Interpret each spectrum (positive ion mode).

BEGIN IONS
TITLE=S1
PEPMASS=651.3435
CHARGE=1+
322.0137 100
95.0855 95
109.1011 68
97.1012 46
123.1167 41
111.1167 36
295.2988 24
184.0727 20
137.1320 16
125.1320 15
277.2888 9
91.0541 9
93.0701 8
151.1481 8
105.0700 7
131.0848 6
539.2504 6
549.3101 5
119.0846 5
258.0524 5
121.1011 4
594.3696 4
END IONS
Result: Fragments with one fitting formula: 151.1481 C11H19+, 137.1320 C10H17+, 131.0848 C10H11+, 125.1320 C9H17+, 123.1167 C9H15+, 111.1167 C8H15+, 109.1011 C8H13+, 105.0700 C8H9+, 97.1012 C7H13+, 95.0855 C7H11+, 93.0701 C7H9+, 91.0541 C7H7+. Eluted at 51.6 min.

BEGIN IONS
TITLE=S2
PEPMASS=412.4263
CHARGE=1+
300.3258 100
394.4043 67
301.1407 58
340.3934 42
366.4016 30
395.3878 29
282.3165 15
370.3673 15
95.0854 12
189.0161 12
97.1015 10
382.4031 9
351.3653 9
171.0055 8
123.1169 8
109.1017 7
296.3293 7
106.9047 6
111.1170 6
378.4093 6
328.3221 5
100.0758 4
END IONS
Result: Fragments with one fitting formula: 123.1169 C9H15+, 111.1170 C8H15+, 109.1017 C8H13+, 97.1015 C7H13+, 95.0854 C7H11+. Eluted at 51.6 min.

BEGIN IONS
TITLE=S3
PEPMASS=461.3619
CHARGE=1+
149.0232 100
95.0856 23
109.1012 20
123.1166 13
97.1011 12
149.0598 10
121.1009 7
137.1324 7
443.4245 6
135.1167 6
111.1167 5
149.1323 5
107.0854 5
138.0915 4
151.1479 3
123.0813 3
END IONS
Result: C29H49O4+; most likely C29H48O4 as [M+H]+. No structure assigned. Class: Benzene and substituted derivatives. Eluted at 51.6 min.
Chance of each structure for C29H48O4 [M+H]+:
- 1-O-decyl 2-O-undecyl benzene-1,2-dicarboxylate, CCCCCCCCCCCOC(=O)c1ccccc1C(=O)OCCCCCCCCCC 0.19
- 2-henicosoxycarbonylbenzoic acid, CCCCCCCCCCCCCCCCCCCCCOC(=O)c1ccccc1C(=O)O 0.07
- 1-O-decyl 2-O-(9-methyldecyl) benzene-1,2-dicarboxylate, CCCCCCCCCCOC(=O)c1ccccc1C(=O)OCCCCCCCCC(C)C 0.03
- none of these 0.71
Assigned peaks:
- m/z 95.0856 C7H11+
- m/z 97.1011 C7H13+
- m/z 107.0854 C8H11+
- m/z 109.1012 C8H13+
- m/z 111.1167 C8H15+
- m/z 121.1009 C9H13+
- m/z 123.1166 C9H15+
- m/z 135.1167 C10H15+
- m/z 137.1324 C10H17+
- m/z 149.0232 C8H5O3+
- m/z 149.0598 C9H9O2+
- m/z 149.1323 C11H17+

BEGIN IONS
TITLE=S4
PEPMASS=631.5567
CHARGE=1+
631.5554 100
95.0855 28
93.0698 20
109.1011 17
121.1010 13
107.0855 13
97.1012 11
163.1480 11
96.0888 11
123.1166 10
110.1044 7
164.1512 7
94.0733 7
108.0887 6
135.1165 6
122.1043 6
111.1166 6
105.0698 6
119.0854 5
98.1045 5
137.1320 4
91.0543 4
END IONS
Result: Fragments with one fitting formula: 163.1480 C12H19+, 137.1320 C10H17+, 135.1165 C10H15+, 123.1166 C9H15+, 121.1010 C9H13+, 119.0854 C9H11+, 111.1166 C8H15+, 109.1011 C8H13+, 107.0855 C8H11+, 105.0698 C8H9+, 97.1012 C7H13+, 95.0855 C7H11+, 93.0698 C7H9+, 91.0543 C7H7+. Formula candidates: C41H76O2P+, score 0.51; C43H71N2O+, score 0.49. Top candidate: [M+H]+ of C41H75O2P. Eluted at 51.6 min.

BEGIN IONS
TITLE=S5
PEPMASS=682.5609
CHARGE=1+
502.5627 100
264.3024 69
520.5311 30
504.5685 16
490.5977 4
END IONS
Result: The ion is C40H76NO7+. This scan alone may not settle the call. Some main peaks are unassigned, so the spectrum may be mixed. Eluted at 52.3 min.

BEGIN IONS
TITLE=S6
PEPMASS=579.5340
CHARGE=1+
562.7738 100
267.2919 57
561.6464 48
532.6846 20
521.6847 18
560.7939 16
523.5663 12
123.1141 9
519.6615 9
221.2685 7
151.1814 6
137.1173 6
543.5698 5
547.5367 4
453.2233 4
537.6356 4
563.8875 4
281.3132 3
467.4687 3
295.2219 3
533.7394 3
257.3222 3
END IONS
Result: The ion is C37H71O4+. This scan alone may not settle the call. Eluted at 52.5 min.

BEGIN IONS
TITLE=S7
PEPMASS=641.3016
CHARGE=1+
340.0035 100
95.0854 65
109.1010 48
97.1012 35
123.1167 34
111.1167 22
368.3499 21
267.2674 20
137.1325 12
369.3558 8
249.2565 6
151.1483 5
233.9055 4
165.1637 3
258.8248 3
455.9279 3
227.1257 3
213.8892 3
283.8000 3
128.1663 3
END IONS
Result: Fragments with one fitting formula: 137.1325 C10H17+, 123.1167 C9H15+, 111.1167 C8H15+, 109.1010 C8H13+, 97.1012 C7H13+, 95.0854 C7H11+. Eluted at 52.6 min.

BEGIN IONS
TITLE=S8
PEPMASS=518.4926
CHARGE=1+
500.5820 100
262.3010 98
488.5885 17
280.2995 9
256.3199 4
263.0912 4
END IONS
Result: The ion is C34H64NO2+. This scan alone may not settle the call. Some main peaks are unassigned, so the spectrum may be mixed. Eluted at 53.1 min.

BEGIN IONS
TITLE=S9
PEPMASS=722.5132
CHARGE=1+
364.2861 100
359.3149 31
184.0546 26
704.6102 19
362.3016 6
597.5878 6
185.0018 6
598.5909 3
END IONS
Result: The ion is C41H73NO7P+. Class: Glycerophospholipids. This scan alone may not settle the call. Eluted at 53.3 min.
Assigned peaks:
- m/z 359.3149 C21H43O4+
- m/z 364.2861 C22H38NO3+

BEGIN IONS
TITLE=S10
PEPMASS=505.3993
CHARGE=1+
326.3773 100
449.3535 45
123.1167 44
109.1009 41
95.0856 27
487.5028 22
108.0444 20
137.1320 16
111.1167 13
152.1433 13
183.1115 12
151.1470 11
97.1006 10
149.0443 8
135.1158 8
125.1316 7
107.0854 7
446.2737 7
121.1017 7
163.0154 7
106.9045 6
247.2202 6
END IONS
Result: Formula candidates: C30H53N2O4+, score 0.62. Top candidate: [M+H]+ of C30H52N2O4. Assuming C30H53N2O4+: assigned ions: 326.3773 C22H48N+, 183.1115 C9H15N2O2+, 152.1433 C10H18N+, 151.1470 C11H19+, 137.1320 C10H17+, 135.1158 C10H15+, 125.1316 C9H17+, 123.1167 C9H15+, 121.1017 C9H13+, 111.1167 C8H15+, 109.1009 C8H13+, 108.0444 C6H6NO+, 107.0854 C8H11+, 97.1006 C7H13+, 95.0856 C7H11+. Eluted at 53.3 min.

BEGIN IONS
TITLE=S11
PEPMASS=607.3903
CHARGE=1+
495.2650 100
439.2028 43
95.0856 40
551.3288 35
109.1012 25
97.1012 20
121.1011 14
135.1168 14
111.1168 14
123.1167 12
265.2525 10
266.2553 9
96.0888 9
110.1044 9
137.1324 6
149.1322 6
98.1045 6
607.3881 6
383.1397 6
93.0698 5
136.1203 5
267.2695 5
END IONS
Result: C38H56O4P+; most likely C38H55O4P as [M+H]+. No structure assigned. Eluted at 53.8 min.
Chance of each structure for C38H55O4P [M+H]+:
- CC(C)(C)c1ccc(OP(=O)(Oc2ccc(C(C)(C)C)cc2C(C)(C)C)Oc2ccc(C(C)(C)C)cc2C(C)(C)C)cc1 (in silico) 0.15
- (2-tert-butylphenyl) bis(2,4-ditert-butylphenyl) phosphate, CC(C)(C)c1ccc(OP(=O)(Oc2ccccc2C(C)(C)C)Oc2ccc(C(C)(C)C)cc2C(C)(C)C)c(C(C)(C)C)c1 0.06
- none of these 0.79
Assigned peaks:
- m/z 93.0698 C7H9+
- m/z 95.0856 C7H11+
- m/z 97.1012 C7H13+
- m/z 109.1012 C8H13+
- m/z 111.1168 C8H15+
- m/z 121.1011 C9H13+
- m/z 123.1167 C9H15+
- m/z 135.1168 C10H15+
- m/z 137.1324 C10H17+
- m/z 149.1322 C11H17+
- m/z 265.2525 C18H33O+
- m/z 267.2695 C18H35O+
- m/z 383.1397 C22H24O4P+
- m/z 439.2028 C26H32O4P+
- m/z 495.2650 C30H40O4P+
- m/z 551.3288 C34H48O4P+
- m/z 607.3881 C38H56O4P+ precursor

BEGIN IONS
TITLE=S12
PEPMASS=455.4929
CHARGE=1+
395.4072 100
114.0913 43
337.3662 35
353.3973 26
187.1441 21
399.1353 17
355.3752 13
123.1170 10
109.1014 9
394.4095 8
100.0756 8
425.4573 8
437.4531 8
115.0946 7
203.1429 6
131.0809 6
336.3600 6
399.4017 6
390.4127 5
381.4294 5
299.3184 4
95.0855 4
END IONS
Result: Fragments with one fitting formula: 131.0809 C5H11N2O2+, 123.1170 C9H15+, 109.1014 C8H13+. Eluted at 54.0 min.

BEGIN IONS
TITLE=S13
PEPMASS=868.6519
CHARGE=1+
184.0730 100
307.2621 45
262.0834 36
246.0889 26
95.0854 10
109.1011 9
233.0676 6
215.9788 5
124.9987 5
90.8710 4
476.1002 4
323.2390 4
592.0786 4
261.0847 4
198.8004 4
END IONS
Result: Fragments with one fitting formula: 109.1011 C8H13+, 95.0854 C7H11+. Eluted at 54.9 min.

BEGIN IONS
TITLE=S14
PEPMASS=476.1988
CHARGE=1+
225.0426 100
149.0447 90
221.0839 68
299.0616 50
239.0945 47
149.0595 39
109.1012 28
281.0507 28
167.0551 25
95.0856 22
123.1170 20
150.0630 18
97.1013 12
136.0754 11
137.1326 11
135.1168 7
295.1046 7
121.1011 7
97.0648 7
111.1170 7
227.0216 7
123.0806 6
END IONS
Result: Fragments with one fitting formula: 137.1326 C10H17+, 135.1168 C10H15+, 123.1170 C9H15+, 121.1011 C9H13+, 111.1170 C8H15+, 109.1012 C8H13+, 97.1013 C7H13+, 95.0856 C7H11+. Eluted at 55.2 min.

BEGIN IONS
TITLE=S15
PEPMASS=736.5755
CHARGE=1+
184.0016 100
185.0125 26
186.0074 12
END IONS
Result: Best ion formula, uncertain: C43H78NO8+. This scan alone may not settle the call. Eluted at 56.1 min.

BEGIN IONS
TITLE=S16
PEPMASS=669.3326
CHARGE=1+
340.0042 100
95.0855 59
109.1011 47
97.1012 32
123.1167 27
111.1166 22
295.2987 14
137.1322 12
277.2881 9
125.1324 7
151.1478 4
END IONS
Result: Fragments with one fitting formula: 137.1322 C10H17+, 125.1324 C9H17+, 123.1167 C9H15+, 111.1166 C8H15+, 109.1011 C8H13+, 97.1012 C7H13+, 95.0855 C7H11+. Eluted at 56.2 min.

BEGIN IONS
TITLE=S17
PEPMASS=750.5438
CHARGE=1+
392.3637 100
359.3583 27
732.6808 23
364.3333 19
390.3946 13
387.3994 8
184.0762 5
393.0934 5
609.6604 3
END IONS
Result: Best ion formula, uncertain: C43H77NO7P+. Eluted at 56.8 min.
Assigned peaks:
- m/z 184.0762 C12H10NO+
- m/z 387.3994 C28H51+

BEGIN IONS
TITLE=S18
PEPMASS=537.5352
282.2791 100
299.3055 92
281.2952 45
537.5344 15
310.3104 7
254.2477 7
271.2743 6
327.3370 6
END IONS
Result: C34H69N2O2+; most likely C34H68N2O2 as [M+H]+. No structure assigned. Class: Fatty Acyls. Eluted at 57.3 min.
Chance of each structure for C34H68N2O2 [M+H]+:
- N-[2-(hexadecanoylamino)ethyl]hexadecanamide, CCCCCCCCCCCCCCCC(=O)NCCNC(=O)CCCCCCCCCCCCCCC 0.30
- CCCCCCCCCCCCCCCCCC(=O)NCCNC(=O)CCCCCCCCCCCCC (in silico) 0.04
- none of these 0.66
Assigned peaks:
- m/z 254.2477 C16H32NO+
- m/z 271.2743 C16H35N2O+
- m/z 281.2952 C18H37N2+
- m/z 282.2791 C18H36NO+
- m/z 299.3055 C18H39N2O+
- m/z 310.3104 C20H40NO+
- m/z 327.3370 C20H43N2O+
- m/z 537.5344 C34H69N2O2+ precursor

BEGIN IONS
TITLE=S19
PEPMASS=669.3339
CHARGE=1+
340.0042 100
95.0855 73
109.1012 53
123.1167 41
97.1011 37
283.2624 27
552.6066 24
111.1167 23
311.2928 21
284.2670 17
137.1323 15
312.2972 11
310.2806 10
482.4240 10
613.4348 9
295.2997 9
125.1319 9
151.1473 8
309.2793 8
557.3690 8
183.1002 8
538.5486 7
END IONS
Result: Fragments with one fitting formula: 151.1473 C11H19+, 137.1323 C10H17+, 125.1319 C9H17+, 123.1167 C9H15+, 111.1167 C8H15+, 109.1012 C8H13+, 97.1011 C7H13+, 95.0855 C7H11+. Eluted at 57.3 min.

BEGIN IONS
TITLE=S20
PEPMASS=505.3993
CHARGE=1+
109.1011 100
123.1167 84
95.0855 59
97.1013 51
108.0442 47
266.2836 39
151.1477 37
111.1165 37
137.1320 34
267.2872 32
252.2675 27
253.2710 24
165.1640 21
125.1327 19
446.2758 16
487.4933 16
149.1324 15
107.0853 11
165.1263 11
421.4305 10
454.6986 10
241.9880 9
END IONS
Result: Fragments with one fitting formula: 165.1640 C12H21+, 151.1477 C11H19+, 149.1324 C11H17+, 137.1320 C10H17+, 125.1327 C9H17+, 123.1167 C9H15+, 111.1165 C8H15+, 109.1011 C8H13+, 107.0853 C8H11+, 97.1013 C7H13+, 95.0855 C7H11+. Formula candidates: C30H53N2O4+, score 0.49. Eluted at 57.5 min.

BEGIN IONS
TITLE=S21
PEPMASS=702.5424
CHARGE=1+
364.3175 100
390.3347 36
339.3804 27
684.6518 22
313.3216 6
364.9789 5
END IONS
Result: The ion is C39H77NO7P+. This scan alone may not settle the call. Eluted at 57.5 min.

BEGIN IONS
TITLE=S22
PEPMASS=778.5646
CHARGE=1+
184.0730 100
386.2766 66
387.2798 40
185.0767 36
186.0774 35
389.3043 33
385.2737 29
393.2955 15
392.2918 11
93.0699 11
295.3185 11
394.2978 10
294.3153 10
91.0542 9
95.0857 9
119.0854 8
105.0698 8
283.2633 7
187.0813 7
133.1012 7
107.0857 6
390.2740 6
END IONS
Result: Fragments with one fitting formula: 133.1012 C10H13+, 119.0854 C9H11+, 107.0857 C8H11+, 105.0698 C8H9+, 95.0857 C7H11+, 93.0699 C7H9+, 91.0542 C7H7+. Eluted at 57.6 min.

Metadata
Species: Homo sapiens
Acquired on: LTQ Orbitrap Velos
Method: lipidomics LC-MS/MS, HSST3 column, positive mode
Material: primary lung fibroblasts
Treatment: icMERS-CoV infection
Time: 48 h
Study: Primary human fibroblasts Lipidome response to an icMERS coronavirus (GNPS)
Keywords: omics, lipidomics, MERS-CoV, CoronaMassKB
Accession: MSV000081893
